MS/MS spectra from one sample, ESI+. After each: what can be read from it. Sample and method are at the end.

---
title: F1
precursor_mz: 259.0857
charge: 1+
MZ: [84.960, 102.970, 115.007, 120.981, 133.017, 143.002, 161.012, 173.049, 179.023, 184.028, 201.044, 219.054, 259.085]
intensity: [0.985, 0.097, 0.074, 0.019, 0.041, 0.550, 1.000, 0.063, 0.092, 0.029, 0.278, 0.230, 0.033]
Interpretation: Probably not a sample metabolite as such: calcium adduct ion, CaC10H19O5+. Eluted at 105 s.

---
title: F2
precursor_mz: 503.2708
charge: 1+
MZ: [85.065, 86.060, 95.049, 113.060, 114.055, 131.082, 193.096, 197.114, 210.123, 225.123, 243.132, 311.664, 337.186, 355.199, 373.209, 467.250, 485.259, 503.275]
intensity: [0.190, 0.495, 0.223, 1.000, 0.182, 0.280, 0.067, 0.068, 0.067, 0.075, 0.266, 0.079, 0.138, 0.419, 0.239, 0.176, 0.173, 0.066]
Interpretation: Best ion formula, uncertain: C22H39N4O9+. Eluted at 107 s.
Ranked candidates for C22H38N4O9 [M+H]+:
CC(=CC(=O)N(O)CCCC(N)C(=O)OCCC(C)=CC(=O)N(O)CCCC(N)C(=O)O)CCO: 0.22
CC(=CC(=O)N(O)CCCC1NC(=O)C(CCCN(O)C(=O)CC(C)(O)CCO)NC1=O)CCO: 0.10
other: 0.68
Fragment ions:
85.065 C5H9O+
86.060 C4H8NO+
95.049 C6H7O+
113.060 C6H9O2+
114.055 C5H8NO2+
131.082 C5H11N2O2+
197.114 C6H17N2O5+
225.123 C11H17N2O3+
355.199 C16H27N4O5+
373.209 C16H29N4O6+
467.250 C22H35N4O7+ (loss of 2 H2O)
485.259 C22H37N4O8+ (loss of H2O)
503.275 precursor

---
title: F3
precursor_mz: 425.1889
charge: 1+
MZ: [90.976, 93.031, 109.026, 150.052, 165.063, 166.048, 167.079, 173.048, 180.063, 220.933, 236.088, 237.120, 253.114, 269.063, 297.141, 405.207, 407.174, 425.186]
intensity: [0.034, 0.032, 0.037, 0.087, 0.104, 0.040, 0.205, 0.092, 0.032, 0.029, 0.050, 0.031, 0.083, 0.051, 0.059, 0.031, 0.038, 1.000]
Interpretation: Unknown. Eluted at 108 s.

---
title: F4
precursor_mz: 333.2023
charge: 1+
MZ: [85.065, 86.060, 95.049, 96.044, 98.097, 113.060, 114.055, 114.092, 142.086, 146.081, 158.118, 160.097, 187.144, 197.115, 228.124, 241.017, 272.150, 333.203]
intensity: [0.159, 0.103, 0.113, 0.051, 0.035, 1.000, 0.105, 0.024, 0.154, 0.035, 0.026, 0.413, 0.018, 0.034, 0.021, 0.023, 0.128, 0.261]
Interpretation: Formula candidates: C15H29N2O6+ 0.68. If right, neutral C15H28N2O6, [M+H]+. If C15H29N2O6+: main product ions: 272.150 C13H22NO5+, 160.097 C7H14NO3+, 142.086 C7H12NO2+, 114.055 C5H8NO2+, 113.060 C6H9O2+, 96.044 C5H6NO+, 95.049 C6H7O+, 86.060 C4H8NO+, 85.065 C5H9O+. Eluted at 110 s.

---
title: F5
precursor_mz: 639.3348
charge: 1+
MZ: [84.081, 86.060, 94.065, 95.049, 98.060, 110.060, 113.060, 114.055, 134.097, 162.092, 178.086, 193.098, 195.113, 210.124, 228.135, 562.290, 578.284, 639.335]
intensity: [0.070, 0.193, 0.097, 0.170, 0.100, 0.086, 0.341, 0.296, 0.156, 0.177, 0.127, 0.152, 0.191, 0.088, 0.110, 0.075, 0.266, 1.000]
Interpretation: Best ion formula, uncertain: C29H47N6O10+. Eluted at 111 s.
Fragment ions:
84.081 C5H10N+
86.060 C4H8NO+
94.065 C6H8N+
95.049 C6H7O+
98.060 C5H8NO+
110.060 C6H8NO+
113.060 C6H9O2+
114.055 C5H8NO2+
134.097 C9H12N+
162.092 C10H12NO+
178.086 C10H12NO2+
193.098 C10H13N2O2+
195.113 C10H15N2O2+
210.124 C10H16N3O2+
228.135 C10H18N3O3+
639.335 precursor

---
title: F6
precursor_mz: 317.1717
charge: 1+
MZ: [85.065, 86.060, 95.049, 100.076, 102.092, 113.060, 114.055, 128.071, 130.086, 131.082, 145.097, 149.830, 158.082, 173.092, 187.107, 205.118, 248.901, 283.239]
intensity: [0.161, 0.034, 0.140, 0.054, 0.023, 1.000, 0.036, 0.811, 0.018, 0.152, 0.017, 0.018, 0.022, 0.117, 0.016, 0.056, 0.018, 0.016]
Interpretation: Ion C14H25N2O6+, likely [M+H]+ of C14H24N2O6; structure open. Eluted at 111 s.
Ranked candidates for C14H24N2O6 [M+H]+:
COC(=O)C(CCCN(O)C(=O)C=C(C)CCO)NC(C)=O (in silico): 0.17
CON(CCCC(NC(C)=O)C(=O)O)C(=O)C=C(C)CCO (in silico): 0.03
other: 0.80
Fragment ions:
85.065 C5H9O+
95.049 C6H7O+
100.076 C5H10NO+
113.060 C6H9O2+
128.071 C6H10NO2+
131.082 C5H11N2O2+
173.092 C7H13N2O3+
205.118 C8H17N2O4+

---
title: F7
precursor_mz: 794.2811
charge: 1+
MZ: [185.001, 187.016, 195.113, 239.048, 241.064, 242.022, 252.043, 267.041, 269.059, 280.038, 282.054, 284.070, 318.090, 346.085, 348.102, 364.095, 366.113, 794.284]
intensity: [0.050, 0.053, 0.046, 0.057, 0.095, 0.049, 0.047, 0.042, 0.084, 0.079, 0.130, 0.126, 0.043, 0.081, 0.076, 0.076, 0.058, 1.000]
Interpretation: Unknown. Eluted at 112 s.

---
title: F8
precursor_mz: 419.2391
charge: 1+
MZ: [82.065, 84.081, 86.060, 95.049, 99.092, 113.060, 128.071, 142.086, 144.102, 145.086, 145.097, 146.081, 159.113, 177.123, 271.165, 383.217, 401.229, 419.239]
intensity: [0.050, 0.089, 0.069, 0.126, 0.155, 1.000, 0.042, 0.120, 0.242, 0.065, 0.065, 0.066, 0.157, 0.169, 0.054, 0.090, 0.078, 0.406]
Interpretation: Ion C19H35N2O8+, likely [M+H]+ of C19H34N2O8; structure open. Eluted at 114 s.
Fragment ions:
82.065 C5H8N+
84.081 C5H10N+
86.060 C4H8NO+
95.049 C6H7O+
99.092 C5H11N2+
113.060 C6H9O2+
128.071 C6H10NO2+
142.086 C7H12NO2+
144.102 C7H14NO2+
145.086 C7H13O3+
145.097 C6H13N2O2+
146.081 C6H12NO3+
159.113 C7H15N2O2+
177.123 C7H17N2O3+
271.165 C13H23N2O4+
383.217 C19H31N2O6+ (loss of 2 H2O)
401.229 C19H33N2O7+ (loss of H2O)
419.239 precursor

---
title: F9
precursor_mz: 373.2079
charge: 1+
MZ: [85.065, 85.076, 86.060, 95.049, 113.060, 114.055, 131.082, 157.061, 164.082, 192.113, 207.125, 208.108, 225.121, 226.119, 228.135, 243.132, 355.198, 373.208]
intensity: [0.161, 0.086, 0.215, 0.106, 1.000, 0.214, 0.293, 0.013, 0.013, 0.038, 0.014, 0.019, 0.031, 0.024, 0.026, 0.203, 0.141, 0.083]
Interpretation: Ion C16H29N4O6+, likely [M+H]+ of C16H28N4O6; structure open. Eluted at 115 s.
Ranked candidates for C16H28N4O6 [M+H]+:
CC(=CC(=O)N(O)CCCC(N)C(=O)NC1CCCN(O)C1=O)CCO (in silico): 0.18
CC(=CC(=O)N(O)CCCC1NC(=O)C(CCCNO)NC1=O)CCO (in silico): 0.04
other: 0.78
Fragment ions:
85.065 C5H9O+
85.076 C4H9N2+
86.060 C4H8NO+
95.049 C6H7O+
113.060 C6H9O2+
114.055 C5H8NO2+
131.082 C5H11N2O2+
355.198 C16H27N4O5+ (loss of H2O)
373.208 precursor

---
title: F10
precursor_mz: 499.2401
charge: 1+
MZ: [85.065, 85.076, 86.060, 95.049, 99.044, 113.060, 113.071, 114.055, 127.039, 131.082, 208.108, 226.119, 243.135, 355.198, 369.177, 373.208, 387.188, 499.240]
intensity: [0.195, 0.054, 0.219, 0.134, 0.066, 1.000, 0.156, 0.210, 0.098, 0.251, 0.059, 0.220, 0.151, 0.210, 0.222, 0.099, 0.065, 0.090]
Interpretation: Ion C22H35N4O9+, likely [M+H]+ of C22H34N4O9; structure open. Eluted at 117 s.
Fragment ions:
85.065 C5H9O+
85.076 C4H9N2+
86.060 C4H8NO+
95.049 C6H7O+
99.044 C5H7O2+
113.060 C6H9O2+
113.071 C5H9N2O+
114.055 C5H8NO2+
127.039 C6H7O3+
131.082 C5H11N2O2+
208.108 C10H14N3O2+
226.119 C10H16N3O3+
369.177 C16H25N4O6+
373.208 C16H29N4O6+
387.188 C16H27N4O7+
499.240 precursor

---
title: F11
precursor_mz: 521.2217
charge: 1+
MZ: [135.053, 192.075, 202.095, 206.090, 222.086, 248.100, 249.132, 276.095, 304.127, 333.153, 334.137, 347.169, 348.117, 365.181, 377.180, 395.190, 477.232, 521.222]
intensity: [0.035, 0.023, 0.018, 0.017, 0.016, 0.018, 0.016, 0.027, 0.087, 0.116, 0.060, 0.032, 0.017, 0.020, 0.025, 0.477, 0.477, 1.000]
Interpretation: Ion C22H34N4NaO9+, likely [M+Na]+ of C22H34N4O9; structure open. This ion alone may not settle the call. Eluted at 117 s.
Fragment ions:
135.053 C5H8N2NaO+
192.075 C7H11N3NaO2+
276.095 C11H15N3NaO4+
304.127 C13H19N3NaO4+
334.137 C14H21N3NaO5+
395.190 C16H28N4NaO6+
477.232 C21H34N4NaO7+ (loss of CO2)
521.222 precursor

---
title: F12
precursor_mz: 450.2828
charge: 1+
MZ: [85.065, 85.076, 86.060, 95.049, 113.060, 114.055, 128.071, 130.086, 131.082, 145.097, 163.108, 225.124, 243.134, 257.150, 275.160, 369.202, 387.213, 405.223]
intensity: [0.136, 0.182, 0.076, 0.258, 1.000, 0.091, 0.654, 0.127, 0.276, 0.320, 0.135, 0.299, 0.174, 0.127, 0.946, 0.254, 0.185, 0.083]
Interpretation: Small ions: 163.108 C6H15N2O3+, 145.097 C6H13N2O2+, 131.082 C5H11N2O2+, 130.086 C6H12NO2+, 128.071 C6H10NO2+, 114.055 C5H8NO2+, 113.060 C6H9O2+, 95.049 C6H7O+, 86.060 C4H8NO+, 85.076 C4H9N2+, 85.065 C5H9O+. Eluted at 117 s.

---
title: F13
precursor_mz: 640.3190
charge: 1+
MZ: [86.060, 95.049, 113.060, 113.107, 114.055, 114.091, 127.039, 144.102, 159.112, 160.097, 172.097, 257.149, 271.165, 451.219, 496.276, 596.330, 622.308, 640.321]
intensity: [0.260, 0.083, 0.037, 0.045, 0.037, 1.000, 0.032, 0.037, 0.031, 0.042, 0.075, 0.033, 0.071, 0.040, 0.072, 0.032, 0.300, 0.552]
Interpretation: Mass differences fit H2O to 622.308. Small ions: 172.097 C8H14NO3+, 114.091 C6H12NO+, 95.049 C6H7O+, 86.060 C4H8NO+. Eluted at 119 s.

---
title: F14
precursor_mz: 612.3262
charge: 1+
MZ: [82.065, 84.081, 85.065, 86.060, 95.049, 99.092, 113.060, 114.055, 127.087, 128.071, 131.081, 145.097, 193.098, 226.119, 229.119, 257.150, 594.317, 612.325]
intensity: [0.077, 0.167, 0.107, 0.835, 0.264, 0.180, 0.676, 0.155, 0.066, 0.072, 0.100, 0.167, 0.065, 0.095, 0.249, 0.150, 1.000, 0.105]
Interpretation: Formula candidates: C31H47N3NaO8+ 0.71. If right, neutral C31H47N3O8, [M+Na]+. If C31H47N3NaO8+: main product ions: 594.317 C31H45N3NaO7+, 257.150 C12H21N2O4+, 226.119 C10H16N3O3+, 145.097 C6H13N2O2+, 131.081 C5H11N2O2+, 128.071 C6H10NO2+, 127.087 C6H11N2O+, 114.055 C5H8NO2+, 113.060 C6H9O2+, 99.092 C5H11N2+, 95.049 C6H7O+, 86.060 C4H8NO+, 85.065 C5H9O+, 84.081 C5H10N+, 82.065 C5H8N+. Mass differences fit H2O to 594.317. Eluted at 119 s.

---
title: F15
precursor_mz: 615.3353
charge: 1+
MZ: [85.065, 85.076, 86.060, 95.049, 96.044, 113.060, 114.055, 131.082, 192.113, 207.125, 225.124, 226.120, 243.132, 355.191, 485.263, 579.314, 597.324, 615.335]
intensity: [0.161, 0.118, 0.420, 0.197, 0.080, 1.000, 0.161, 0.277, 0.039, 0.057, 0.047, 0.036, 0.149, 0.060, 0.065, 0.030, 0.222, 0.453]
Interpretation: Formula candidates: C27H47N6O10+ 0.73. If right, neutral C27H46N6O10, [M+H]+. If C27H47N6O10+: fragment formulas: 597.324 C27H45N6O9+, 225.124 C11H17N2O3+, 207.125 C10H15N4O+, 131.082 C5H11N2O2+, 114.055 C5H8NO2+, 113.060 C6H9O2+, 96.044 C5H6NO+, 95.049 C6H7O+, 86.060 C4H8NO+, 85.076 C4H9N2+, 85.065 C5H9O+. Mass differences fit H2O to 597.324. Eluted at 121 s.

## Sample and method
Organism: Eutypa lata
Instrument: Q Exactive
Preparation in this study: Fungal culture extracts analysed by LC-MS on a Q Exactive.
Extract: culture extract
Study: Fungal siderophores with iron-addition
Repository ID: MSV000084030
